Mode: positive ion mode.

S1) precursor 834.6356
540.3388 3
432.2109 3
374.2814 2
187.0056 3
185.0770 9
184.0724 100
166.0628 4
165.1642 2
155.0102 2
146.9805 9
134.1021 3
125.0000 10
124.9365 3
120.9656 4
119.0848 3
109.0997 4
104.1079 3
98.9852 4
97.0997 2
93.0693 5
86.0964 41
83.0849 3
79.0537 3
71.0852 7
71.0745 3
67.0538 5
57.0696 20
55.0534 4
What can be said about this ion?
C49H89NO7P+; most likely C49H88NO7P as [M+H]+. No structure assigned. Eluted at 510 s.
Peak formulas, by exact mass: 184.0724: C5H15NO4P+; 125.0000: C2H6O4P+; 93.0693: C7H9+; 86.0964: C5H12N+; 71.0852: C5H11+; 67.0538: C5H7+; 57.0696: C4H9+

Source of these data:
Source: Tunicata
MS platform: 6545 Q-TOF LC/MS
Preparation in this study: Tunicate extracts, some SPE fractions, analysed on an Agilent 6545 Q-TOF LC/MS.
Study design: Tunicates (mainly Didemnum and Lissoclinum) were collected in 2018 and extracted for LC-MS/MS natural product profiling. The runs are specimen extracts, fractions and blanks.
Method: Agilent 6545 Q-TOF LC/MS
Material: tunicate
Data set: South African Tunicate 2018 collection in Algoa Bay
